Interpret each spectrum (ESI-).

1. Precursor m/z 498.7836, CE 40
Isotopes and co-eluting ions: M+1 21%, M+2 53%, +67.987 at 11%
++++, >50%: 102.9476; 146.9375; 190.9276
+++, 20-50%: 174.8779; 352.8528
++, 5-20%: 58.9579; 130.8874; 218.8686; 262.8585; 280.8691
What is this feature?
Likely inorganic or metal-containing ion. RT = 1.0 min

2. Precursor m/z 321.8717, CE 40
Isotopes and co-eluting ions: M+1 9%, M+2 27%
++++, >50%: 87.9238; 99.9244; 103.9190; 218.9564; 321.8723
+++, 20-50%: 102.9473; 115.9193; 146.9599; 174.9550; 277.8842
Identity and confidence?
Likely inorganic or metal-containing ion. RT = 1.0 min

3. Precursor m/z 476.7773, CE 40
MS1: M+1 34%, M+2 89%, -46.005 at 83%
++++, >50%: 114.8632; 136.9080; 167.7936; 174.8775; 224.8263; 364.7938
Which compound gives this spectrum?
Likely inorganic or metal-containing ion. RT = 1.0 min

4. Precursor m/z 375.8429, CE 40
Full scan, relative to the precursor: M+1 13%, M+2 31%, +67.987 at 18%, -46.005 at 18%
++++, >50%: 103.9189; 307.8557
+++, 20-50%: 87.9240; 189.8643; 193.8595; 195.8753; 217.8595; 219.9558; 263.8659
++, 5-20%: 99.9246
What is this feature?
Likely inorganic or metal-containing ion. RT = 1.0 min

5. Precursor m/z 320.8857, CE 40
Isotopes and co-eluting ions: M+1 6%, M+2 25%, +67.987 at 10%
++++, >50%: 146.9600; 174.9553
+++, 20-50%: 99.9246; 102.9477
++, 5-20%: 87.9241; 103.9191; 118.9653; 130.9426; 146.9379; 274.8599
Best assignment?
Likely inorganic or metal-containing ion. RT = 1.0 min

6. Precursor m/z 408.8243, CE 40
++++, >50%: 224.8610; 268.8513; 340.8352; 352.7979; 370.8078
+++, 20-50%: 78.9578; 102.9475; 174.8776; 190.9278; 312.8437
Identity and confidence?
Likely inorganic or metal-containing ion. The spectrum may be mixed. RT = 1.0 min

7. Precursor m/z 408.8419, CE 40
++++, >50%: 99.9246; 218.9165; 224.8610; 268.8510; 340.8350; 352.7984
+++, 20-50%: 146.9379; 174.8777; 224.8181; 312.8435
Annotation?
Likely inorganic or metal-containing ion. The spectrum may be mixed. RT = 1.0 min

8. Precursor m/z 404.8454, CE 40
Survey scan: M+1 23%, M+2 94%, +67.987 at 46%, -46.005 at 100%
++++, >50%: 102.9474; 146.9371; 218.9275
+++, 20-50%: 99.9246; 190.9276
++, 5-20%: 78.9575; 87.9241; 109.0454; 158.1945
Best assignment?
Likely inorganic or metal-containing ion. RT = 1.0 min

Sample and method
Sample origin: Edwardsiella tarda
Mass spectrometer: Agilent 6470A
Medium: M9 minimal medium
Treatment: exogenous L-arginine
Time: 5 h
Material: Bacterial cells
Strain: ATCC 15947
This injection: sample source: Wild-type
Data set: Impact of Exogenous Arginine Addition on the Bacterial Metabolome
Accession: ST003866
